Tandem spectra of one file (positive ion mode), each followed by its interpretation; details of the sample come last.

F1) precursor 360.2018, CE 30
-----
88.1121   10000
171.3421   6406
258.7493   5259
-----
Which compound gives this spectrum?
Tentative composition C17H30NO7+. This ion alone may not settle the call. Much of the strong signal is not assigned to this ion. The spectrum may be mixed. tR 785 s.

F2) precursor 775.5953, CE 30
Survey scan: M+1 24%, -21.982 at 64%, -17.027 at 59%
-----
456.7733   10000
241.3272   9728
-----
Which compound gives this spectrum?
Tentative composition C42H84N2O8P+. This scan alone may not settle the call. tR 785 s.

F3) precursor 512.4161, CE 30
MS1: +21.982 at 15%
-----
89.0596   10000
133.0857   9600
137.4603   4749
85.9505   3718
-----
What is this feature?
Ion C26H58NO8+, likely [M+NH4]+ of C26H54O8; structure open. Class: Organooxygen compounds. This scan alone may not settle the call. Estimated probability 0.89. tR 785 s.
Candidates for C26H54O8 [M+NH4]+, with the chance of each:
- Dodecylheptaglycol, CCCCCCCCCCCCOCCOCCOCCOCCOCCOCCOCCO (41%)
- other (59%)
Fragment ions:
- 89.0596 = C4H9O2+
- 133.0857 = C6H13O3+

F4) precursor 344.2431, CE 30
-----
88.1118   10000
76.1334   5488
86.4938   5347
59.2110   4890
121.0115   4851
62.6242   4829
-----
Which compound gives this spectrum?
Tentative composition C18H34NO5+. This scan alone may not settle the call. Much of the strong signal is not assigned to this ion. The spectrum may be mixed. tR 786 s.

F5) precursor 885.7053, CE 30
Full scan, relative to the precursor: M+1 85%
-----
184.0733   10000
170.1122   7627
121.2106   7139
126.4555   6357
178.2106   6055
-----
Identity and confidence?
A weak lead: PC 42:3, C50H94NO8P, [M+NH4]+. Much of the strong signal is not assigned to this ion. tR 786 s.

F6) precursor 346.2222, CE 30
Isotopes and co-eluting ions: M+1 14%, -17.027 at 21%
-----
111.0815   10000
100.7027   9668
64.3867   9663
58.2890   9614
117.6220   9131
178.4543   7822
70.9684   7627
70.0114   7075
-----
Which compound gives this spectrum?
Tentative composition C17H32NO6+. This scan alone may not settle the call. Much of the strong signal is not assigned to this ion. tR 786 s.

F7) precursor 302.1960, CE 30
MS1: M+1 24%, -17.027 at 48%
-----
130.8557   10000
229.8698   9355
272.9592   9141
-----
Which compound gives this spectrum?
Tentative composition C15H28NO5+. This scan alone may not settle the call. Much of the strong signal is not assigned to this ion. tR 786 s.

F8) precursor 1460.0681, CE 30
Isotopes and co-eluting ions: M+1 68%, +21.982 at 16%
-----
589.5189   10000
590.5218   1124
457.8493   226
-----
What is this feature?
Tentative composition C80H153N2O16P2+. This ion alone may not settle the call. Much of the strong signal is not assigned to this ion. tR 786 s.

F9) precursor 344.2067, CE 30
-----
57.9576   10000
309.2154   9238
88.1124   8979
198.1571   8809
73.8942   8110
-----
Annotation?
Tentative composition C17H30NO6+. This ion alone may not settle the call. Much of the strong signal is not assigned to this ion. The spectrum may be mixed. tR 786 s.

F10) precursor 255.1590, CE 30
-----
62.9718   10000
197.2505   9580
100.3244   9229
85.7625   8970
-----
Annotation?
Tentative composition C14H23O4+. This scan alone may not settle the call. Much of the strong signal is not assigned to this ion. The spectrum may be mixed. tR 787 s.

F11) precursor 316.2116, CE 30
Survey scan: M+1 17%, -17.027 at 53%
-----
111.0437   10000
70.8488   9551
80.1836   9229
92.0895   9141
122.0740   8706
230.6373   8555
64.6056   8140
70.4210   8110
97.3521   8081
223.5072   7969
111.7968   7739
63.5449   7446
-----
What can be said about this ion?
Tentative composition C16H30NO5+. Much of the strong signal is not assigned to this ion. tR 787 s.

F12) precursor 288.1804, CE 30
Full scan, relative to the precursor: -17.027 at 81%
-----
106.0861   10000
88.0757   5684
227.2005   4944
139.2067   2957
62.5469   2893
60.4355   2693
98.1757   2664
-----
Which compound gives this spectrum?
The ion is C14H26NO5+. This scan alone may not settle the call. Much of the strong signal is not assigned to this ion. tR 787 s.

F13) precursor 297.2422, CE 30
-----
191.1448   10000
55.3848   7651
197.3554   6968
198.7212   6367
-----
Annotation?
Tentative composition C18H33O3+. This scan alone may not settle the call. Much of the strong signal is not assigned to this ion. The spectrum may be mixed. tR 787 s.

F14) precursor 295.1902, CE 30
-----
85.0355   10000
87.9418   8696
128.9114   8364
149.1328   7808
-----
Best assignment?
Tentative composition C17H27O4+. This scan alone may not settle the call. Much of the strong signal is not assigned to this ion. The spectrum may be mixed. tR 787 s.

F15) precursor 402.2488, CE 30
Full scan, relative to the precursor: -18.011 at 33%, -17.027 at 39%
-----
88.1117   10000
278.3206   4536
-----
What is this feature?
Tentative composition C20H36NO7+. This ion alone may not settle the call. Estimated probability 0.66. tR 787 s.
Fragment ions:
- 88.1117 = C5H14N+

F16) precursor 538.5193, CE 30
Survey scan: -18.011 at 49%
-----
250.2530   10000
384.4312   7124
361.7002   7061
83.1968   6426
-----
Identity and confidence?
Tentative composition C34H68NO3+. tR 787 s.

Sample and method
Species: Caenorhabditis elegans
Instrument: Thermo Orbitrap ID-X Tribrid
Sample: medium: NGM plates with OP50, 51 mM NaCl; time: day 1 adult; material: whole worms (day 1 adults); method: positive mode lipidomics, C18; genotype: osm-8(dr170) mutant; sample source: C.Elegans tissue
Project: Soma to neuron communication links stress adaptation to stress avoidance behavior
